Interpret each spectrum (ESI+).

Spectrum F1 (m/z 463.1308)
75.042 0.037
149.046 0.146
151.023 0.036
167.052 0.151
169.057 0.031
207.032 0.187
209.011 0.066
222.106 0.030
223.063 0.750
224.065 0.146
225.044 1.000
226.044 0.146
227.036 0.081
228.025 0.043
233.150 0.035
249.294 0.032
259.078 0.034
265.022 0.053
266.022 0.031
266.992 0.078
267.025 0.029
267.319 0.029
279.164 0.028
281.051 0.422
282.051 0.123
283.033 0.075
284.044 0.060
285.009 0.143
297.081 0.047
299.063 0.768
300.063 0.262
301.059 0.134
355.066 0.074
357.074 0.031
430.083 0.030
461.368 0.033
No formula scored well. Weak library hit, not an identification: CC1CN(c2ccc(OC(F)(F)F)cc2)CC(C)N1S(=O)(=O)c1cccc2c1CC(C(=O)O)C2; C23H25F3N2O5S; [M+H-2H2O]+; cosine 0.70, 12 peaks. Retention 409 s.

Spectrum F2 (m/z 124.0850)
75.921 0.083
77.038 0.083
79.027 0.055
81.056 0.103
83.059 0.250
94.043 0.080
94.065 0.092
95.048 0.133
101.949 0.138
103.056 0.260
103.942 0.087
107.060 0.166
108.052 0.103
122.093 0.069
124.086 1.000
Precursor loses C2H7N to 79.027. Low-mass fragments fit 107.060 C6H7N2+, 94.065 C6H8N+, 77.038 C6H5+. No formula scored well. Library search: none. Retention 411 s.

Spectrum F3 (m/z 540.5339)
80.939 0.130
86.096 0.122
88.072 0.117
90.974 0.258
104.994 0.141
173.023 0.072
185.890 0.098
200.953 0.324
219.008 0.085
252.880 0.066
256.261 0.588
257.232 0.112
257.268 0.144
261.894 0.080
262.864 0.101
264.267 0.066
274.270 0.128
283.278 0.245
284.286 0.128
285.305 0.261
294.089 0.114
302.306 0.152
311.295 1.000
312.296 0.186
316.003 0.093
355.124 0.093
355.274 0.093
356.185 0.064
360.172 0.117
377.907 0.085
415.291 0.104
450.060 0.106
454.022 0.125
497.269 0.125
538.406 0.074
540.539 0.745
Best ion formula, uncertain: C34H70NO3+. Retention 413 s.

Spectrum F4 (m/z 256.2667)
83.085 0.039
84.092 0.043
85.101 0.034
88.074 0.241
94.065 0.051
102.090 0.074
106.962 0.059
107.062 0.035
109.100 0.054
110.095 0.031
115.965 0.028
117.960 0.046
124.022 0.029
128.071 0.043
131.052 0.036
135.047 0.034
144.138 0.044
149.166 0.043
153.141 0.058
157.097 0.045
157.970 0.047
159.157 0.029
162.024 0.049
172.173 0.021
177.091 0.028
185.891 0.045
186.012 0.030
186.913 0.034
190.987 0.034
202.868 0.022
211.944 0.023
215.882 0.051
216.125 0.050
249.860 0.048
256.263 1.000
No formula scored well. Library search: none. Retention 414 s.

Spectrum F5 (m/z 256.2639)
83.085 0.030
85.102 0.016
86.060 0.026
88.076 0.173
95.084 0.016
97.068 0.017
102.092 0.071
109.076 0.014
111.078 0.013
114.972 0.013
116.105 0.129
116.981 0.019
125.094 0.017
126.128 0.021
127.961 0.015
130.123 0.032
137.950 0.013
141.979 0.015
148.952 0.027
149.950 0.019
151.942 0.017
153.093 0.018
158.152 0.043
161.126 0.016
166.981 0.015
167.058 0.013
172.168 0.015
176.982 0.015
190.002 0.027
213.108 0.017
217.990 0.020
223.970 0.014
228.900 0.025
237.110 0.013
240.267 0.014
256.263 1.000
Ion C16H34NO+, likely [M+H]+ of C16H33NO; structure open. Retention 414 s.

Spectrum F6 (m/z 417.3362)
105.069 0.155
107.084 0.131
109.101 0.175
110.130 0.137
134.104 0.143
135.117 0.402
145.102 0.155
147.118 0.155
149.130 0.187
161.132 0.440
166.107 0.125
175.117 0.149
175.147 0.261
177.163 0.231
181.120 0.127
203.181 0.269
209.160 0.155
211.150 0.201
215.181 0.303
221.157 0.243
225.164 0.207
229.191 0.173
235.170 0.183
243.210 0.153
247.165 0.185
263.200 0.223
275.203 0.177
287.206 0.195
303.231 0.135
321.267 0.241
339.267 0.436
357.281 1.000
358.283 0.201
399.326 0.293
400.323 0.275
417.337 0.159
The ion is C27H45O3+. Retention 415 s.

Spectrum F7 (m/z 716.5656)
80.948 0.025
97.103 0.029
121.029 0.022
184.073 0.128 <C9H12O4+•>
226.954 0.034
243.830 0.022
252.268 0.228 <C17H34N+>
253.136 0.021
253.273 0.067
264.270 1.000 <C18H34N+>
265.271 0.135
266.279 0.049
272.255 0.037
273.260 0.029
279.191 0.021
282.277 0.137
283.283 0.034
310.845 0.022
325.211 0.042
327.226 0.024
379.332 0.028
488.498 0.022
490.503 0.045
506.481 0.032
507.498 0.035
518.490 0.194
519.496 0.046
520.504 0.060
521.253 0.026
521.512 0.036
536.510 0.134
537.506 0.040
577.521 0.033
614.842 0.034
698.553 0.037
699.559 0.043
Tentatively the lipid HexCer 34:1;O3 (C40H77NO9, [M+H]+). A better scan would help confirm this. Confidence 0.67. Retention 416 s.

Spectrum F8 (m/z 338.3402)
81.069 0.414
83.085 1.000 <C6H11+>
85.103 0.140
86.061 0.262 <C4H8NO+>
93.070 0.408 <C7H9+>
95.085 0.461 <C7H11+>
97.062 0.406
97.101 0.691 <C7H13+>
100.074 0.541
107.083 0.298
109.102 0.354 <C8H13+>
111.080 0.245 <C7H11O+>
111.117 0.180 <C8H15+>
114.089 0.180
121.103 0.240
123.115 0.193
127.041 0.137
128.107 0.208 <C7H14NO+>
128.145 0.159
134.977 0.124
135.116 0.513 <C10H15+>
139.111 0.142 <C9H15O+>
142.122 0.155 <C8H16NO+>
149.133 0.406 <C11H17+>
156.137 0.157
184.171 0.191 <C11H22NO+>
191.177 0.234
195.171 0.137
203.083 0.144
212.212 0.159
237.226 0.140
296.330 0.275 <C20H42N+>
303.301 0.298
321.323 0.217
336.331 0.131
338.339 0.210 <C22H44NO+ (precursor)>
Best ion formula, uncertain: C22H44NO+. Confidence 0.66. Retention 417 s.

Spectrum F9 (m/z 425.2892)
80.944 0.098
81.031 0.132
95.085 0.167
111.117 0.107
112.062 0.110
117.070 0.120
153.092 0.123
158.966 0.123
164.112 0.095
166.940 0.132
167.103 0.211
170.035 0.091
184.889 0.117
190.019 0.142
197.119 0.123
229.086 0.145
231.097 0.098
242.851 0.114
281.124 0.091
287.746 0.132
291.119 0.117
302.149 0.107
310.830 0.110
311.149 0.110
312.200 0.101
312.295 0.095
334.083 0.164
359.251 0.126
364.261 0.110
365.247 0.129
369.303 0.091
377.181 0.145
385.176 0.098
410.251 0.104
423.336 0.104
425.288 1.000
Best ion formula, uncertain: C22H42NaO6+. A better scan would help confirm this. Retention 418 s.

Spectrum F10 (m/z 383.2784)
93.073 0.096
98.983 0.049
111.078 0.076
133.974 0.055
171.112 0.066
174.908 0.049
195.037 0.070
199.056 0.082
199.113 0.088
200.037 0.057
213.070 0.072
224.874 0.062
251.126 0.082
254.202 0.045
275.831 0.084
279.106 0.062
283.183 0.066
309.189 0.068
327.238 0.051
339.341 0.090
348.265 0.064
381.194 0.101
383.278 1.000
Best ion formula, uncertain: C22H39O5+. A better scan would help confirm this. Retention 418 s.

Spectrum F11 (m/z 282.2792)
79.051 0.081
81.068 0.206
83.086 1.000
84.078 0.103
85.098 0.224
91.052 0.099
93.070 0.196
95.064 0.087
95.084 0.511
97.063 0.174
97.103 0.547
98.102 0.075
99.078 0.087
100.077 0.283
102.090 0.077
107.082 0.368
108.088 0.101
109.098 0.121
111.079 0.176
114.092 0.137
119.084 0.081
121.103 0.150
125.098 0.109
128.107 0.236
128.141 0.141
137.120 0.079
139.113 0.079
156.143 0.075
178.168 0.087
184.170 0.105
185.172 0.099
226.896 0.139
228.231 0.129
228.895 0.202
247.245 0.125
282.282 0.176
The ion is C18H36NO+. May be an in-source fragment. Retention 419 s.

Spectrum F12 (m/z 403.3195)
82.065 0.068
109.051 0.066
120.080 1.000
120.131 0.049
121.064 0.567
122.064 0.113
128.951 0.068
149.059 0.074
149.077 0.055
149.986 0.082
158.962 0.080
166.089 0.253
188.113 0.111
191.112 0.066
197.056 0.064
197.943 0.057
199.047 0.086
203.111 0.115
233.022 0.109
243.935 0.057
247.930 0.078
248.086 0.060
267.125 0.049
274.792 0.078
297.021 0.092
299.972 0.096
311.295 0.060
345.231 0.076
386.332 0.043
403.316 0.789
Low-mass fragments fit 120.080 C8H10N+, 82.065 C5H8N+. Commonly read as 120.080 (phenylalanine immonium), though other structures fit. No formula scored well. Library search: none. Retention 420 s.

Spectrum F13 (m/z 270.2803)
85.063 0.041
85.099 0.118
86.060 0.047 <C4H8NO+>
88.076 0.033
97.102 0.043 <C7H13+>
100.076 0.058 <C5H10NO+>
102.090 0.155
102.128 0.196 <C6H16N+>
116.106 0.027
119.083 0.048
124.020 0.037
132.986 0.022
135.096 0.036
151.149 0.035
153.125 0.049
153.939 0.050
181.050 0.045
184.205 0.070 <C12H26N+>
186.051 0.041
186.187 0.029
186.221 1.000 <C12H28N+>
187.226 0.062
195.137 0.049
211.136 0.023
217.030 0.029
222.139 0.049
226.250 0.042
227.255 0.031
245.010 0.026
253.115 0.053
254.246 0.037
268.144 0.061
270.281 0.813 <C17H36NO+ (precursor)>
Ion C17H36NO+, likely [M+H]+ of C17H35NO; structure open. A better scan would help confirm this. Confidence 0.84. Retention 420 s.
Ranked candidates for C17H35NO [M+H]+: N-dodecylpentanamide, CCCCCCCCCCCCNC(=O)CCCC, p=0.15; N-hexylundecanamide, CCCCCCCCCCC(=O)NCCCCCC, p=0.04; N-dodecyl-3-methylbutanamide, CCCCCCCCCCCCNC(=O)CC(C)C, p=0.03; other, p=0.78

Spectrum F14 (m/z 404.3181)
80.943 0.076
100.959 0.051
105.071 0.060
109.077 0.051
118.959 0.076
120.080 1.000 <C8H10N+>
121.065 0.251 <C8H9O+>
121.084 0.204
122.069 0.088
150.065 0.065
166.086 0.312 <C9H12NO2+>
175.024 0.061
183.116 0.090 <C14H15+>
184.074 0.091
192.988 0.060
218.998 0.101
224.887 0.047
232.981 0.113
245.193 0.047
282.072 0.037
285.988 0.048
288.988 0.060
291.165 0.061
308.192 0.055
309.811 0.056
344.226 0.091
353.060 0.056
365.017 0.061
387.217 0.050
[M+H]+ of C25H41NO3; a weak lead is Phe-C16:0, CCCCCCCCCCCCCCCC(=O)NC(Cc1ccccc1)C(=O)O or something close to it. Confidence 0.56. Retention 420 s.
Ranked candidates for C25H41NO3 [M+H]+: Phe-C16:0, CCCCCCCCCCCCCCCC(=O)NC(Cc1ccccc1)C(=O)O, p=0.47; PABA-C18:0, CCCCCCCCCCCCCCCCCC(=O)Nc1ccc(C(=O)O)cc1, p=0.04; other, p=0.49

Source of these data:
Organism or sample type: Gardnerella vaginalis
Mass spectrometer: maXis
Study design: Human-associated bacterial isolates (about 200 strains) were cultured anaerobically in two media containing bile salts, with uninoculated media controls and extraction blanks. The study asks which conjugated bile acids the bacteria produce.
This injection: medium: fecal culture medium with bile salts; extract: methanol; method: polar C18 reverse phase, positive ESI, maXis Q-ToF; strain: Gardnerella vaginalis JCP8522; material: bacterial culture; time: 72 h anaerobic incubation
Dataset: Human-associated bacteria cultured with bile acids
